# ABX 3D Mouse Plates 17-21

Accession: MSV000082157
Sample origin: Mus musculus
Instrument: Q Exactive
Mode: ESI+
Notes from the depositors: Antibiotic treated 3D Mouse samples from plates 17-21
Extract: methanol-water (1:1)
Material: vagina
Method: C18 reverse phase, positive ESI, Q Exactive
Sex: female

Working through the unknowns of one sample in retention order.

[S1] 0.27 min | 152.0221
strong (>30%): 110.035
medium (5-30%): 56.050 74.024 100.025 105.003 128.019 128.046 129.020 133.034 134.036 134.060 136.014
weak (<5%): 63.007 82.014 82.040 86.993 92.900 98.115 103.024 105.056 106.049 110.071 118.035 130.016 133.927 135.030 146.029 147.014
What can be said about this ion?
By mass alone: 74.024 C2H4NO2+.

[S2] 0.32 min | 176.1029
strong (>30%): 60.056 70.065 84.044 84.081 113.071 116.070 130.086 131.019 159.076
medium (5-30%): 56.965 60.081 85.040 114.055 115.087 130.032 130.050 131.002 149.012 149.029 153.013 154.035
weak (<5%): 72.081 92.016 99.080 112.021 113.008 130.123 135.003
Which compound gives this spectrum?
[M+H]+ of C6H13N3O3; best candidate, uncertain: Citrulline, NC(=O)NCCCC(N)C(=O)O. (p = 0.64).
Structure candidates for C6H13N3O3 [M+H]+, most likely first: Citrulline, NC(=O)NCCCC(N)C(=O)O 0.64; [(1R)-1-amino-4-(carbamoylamino)butyl] formate, NC(=O)NCCCC(N)OC=O 0.03; not listed 0.33
Fragment ions: 60.081 C3H10N+; 70.065 C4H8N+; 72.081 C4H10N+; 84.044 C4H6NO+ (loss of C2H8N2O2); 84.081 C5H10N+ (loss of CH4N2O3); 85.040 C3H5N2O+ (loss of C3H9NO2); 113.071 C5H9N2O+ (loss of CH5NO2); 114.055 C5H8NO2+ (loss of CH6N2O); 115.087 C5H11N2O+ (loss of CH3NO2); 116.070 C5H10NO2+ (loss of CH4N2O); 130.050 C5H8NO3+ (loss of CH6N2); 159.076 C6H11N2O3+ (loss of NH3)

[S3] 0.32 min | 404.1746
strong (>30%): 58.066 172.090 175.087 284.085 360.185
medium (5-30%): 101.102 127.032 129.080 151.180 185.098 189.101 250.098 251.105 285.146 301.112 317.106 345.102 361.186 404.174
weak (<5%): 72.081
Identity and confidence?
Neutral losses: CO2 to 360.185. By mass alone: 58.066 C3H8N+.

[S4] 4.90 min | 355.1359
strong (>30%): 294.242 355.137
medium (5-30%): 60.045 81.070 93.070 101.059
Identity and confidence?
Tentative composition C15H24NaO8+. This ion alone may not settle the call.

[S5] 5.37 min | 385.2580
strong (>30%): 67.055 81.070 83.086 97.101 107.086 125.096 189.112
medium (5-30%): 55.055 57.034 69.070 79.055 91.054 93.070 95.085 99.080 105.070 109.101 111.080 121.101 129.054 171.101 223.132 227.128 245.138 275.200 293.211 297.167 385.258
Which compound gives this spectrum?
Tentative composition C21H37O6+. (p = 0.89).
Fragment ions: 55.055 C4H7+; 57.034 C3H5O+; 67.055 C5H7+; 69.070 C5H9+; 79.055 C6H7+; 81.070 C6H9+; 83.086 C6H11+; 91.054 C7H7+; 93.070 C7H9+; 95.085 C7H11+; 97.101 C7H13+; 99.080 C6H11O+; 105.070 C8H9+; 107.086 C8H11+; 109.101 C8H13+; 111.080 C7H11O+; 121.101 C9H13+; 125.096 C8H13O+; 129.054 C6H9O3+; 171.101 C9H15O3+; 189.112 C9H17O4+; 223.132 C13H19O3+; 227.128 C12H19O4+; 245.138 C12H21O5+; 275.200 C18H27O2+; 293.211 C18H29O3+ (loss of C3H8O3); 385.258 precursor

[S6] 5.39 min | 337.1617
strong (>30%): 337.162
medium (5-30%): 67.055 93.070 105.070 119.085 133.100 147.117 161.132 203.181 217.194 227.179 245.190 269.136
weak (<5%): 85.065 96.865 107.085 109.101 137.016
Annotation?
Tentative composition C16H26NaO6+. This ion alone may not settle the call. (p = 0.60).
Fragment ions: 67.055 C5H7+; 85.065 C5H9O+; 93.070 C7H9+; 105.070 C8H9+; 107.085 C8H11+; 109.101 C8H13+; 119.085 C9H11+; 133.100 C10H13+; 147.117 C11H15+; 161.132 C12H17+; 269.136 C12H22NaO5+ (loss of C4H4O); 337.162 precursor

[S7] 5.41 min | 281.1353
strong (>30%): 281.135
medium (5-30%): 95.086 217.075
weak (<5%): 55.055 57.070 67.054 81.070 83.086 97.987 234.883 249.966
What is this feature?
By mass alone: 95.086 C7H11+, 83.086 C6H11+, 81.070 C6H9+, 67.054 C5H7+, 57.070 C4H9+, 55.055 C4H7+.

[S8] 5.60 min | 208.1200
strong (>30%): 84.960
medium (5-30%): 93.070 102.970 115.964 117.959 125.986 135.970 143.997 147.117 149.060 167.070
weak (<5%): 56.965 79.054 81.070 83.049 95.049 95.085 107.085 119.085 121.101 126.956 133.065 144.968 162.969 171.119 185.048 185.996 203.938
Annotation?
No annotation.

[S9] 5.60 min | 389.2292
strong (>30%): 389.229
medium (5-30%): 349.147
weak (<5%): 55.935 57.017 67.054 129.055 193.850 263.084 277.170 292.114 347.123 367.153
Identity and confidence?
Composition C21H34NaO5+; not identified further. This ion alone may not settle the call.

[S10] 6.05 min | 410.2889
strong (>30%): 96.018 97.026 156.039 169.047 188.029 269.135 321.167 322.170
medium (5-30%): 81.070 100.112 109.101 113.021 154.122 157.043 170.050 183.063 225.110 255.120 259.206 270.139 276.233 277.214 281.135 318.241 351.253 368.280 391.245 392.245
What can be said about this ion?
Neutral losses: C2H2O to 368.280. By mass alone: 154.122 C9H16NO+, 109.101 C8H13+, 100.112 C6H14N+, 81.070 C6H9+.

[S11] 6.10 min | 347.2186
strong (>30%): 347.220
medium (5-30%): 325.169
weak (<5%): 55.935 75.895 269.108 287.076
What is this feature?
Composition C19H32NaO4+; not identified further. This ion alone may not settle the call.

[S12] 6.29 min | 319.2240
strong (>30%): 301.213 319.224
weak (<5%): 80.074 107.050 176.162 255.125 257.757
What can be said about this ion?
Ion C18H32NaO3+, likely [M+Na]+ of C18H32O3; structure open. (p = 0.70).
Fragment ions: 301.213 C18H30NaO2+ (loss of H2O); 319.224 precursor

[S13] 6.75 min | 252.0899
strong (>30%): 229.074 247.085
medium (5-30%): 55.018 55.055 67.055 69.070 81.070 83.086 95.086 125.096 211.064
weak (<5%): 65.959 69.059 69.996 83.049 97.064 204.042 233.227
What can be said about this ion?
By mass alone: 125.096 C8H13O+, 95.086 C7H11+, 83.086 C6H11+, 81.070 C6H9+, 55.055 C4H7+.

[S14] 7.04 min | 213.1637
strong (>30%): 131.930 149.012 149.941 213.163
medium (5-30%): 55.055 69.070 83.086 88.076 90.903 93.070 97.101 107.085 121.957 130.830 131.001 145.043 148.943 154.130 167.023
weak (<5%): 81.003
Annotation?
Composition C16H21+; not identified further. This scan alone may not settle the call. Much of the strong signal is not assigned to this ion.

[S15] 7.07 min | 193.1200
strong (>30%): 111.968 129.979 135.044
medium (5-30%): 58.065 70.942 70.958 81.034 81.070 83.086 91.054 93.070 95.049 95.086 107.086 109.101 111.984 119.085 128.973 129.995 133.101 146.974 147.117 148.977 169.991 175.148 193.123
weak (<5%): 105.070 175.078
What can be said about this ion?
By mass alone: 119.085 C9H11+, 109.101 C8H13+, 95.086 C7H11+, 83.086 C6H11+, 81.070 C6H9+, 58.065 C3H8N+.

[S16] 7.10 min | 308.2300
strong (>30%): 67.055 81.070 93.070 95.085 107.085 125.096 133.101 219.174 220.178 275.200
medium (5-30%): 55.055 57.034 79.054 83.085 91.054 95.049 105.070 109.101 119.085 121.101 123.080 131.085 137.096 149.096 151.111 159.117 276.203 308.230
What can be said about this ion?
Neutral losses: CH4O to 276.203. By mass alone: 125.096 C8H13O+, 109.101 C8H13+, 107.085 C8H11+, 105.070 C8H9+, 95.085 C7H11+, 95.049 C6H7O+, 93.070 C7H9+, 91.054 C7H7+, 83.085 C6H11+, 81.070 C6H9+, 79.054 C6H7+, 67.055 C5H7+, 57.034 C3H5O+, 55.055 C4H7+.

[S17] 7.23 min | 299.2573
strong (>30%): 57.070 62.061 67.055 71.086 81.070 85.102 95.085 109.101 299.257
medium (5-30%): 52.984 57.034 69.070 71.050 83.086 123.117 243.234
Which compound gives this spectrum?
Tentatively the lipid MG 15:0 (C18H36O4, [M+H-H2O]+). (p = 0.51).
Fragment ions: 57.034 C3H5O+; 57.070 C4H9+; 67.055 C5H7+; 69.070 C5H9+; 71.050 C4H7O+; 71.086 C5H11+; 81.070 C6H9+; 83.086 C6H11+; 85.102 C6H13+; 95.085 C7H11+; 109.101 C8H13+; 123.117 C9H15+; 299.257 precursor

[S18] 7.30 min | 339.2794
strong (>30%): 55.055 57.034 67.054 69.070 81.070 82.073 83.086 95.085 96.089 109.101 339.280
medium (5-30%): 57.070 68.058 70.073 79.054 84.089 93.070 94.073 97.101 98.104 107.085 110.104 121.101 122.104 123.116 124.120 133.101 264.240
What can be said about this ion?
Formula candidates: C23H35N2+ (score 0.30, explains 68%). By mass alone: 133.101 C10H13+, 123.116 C9H15+, 121.101 C9H13+, 109.101 C8H13+, 107.085 C8H11+, 97.101 C7H13+, 95.085 C7H11+, 93.070 C7H9+, 83.086 C6H11+, 81.070 C6H9+, 79.054 C6H7+, 69.070 C5H9+, 67.054 C5H7+, 57.070 C4H9+, 57.034 C3H5O+, 55.055 C4H7+.

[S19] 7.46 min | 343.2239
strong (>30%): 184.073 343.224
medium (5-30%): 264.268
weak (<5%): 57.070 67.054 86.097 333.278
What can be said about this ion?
By mass alone: 86.097 C5H12N+, 67.054 C5H7+.
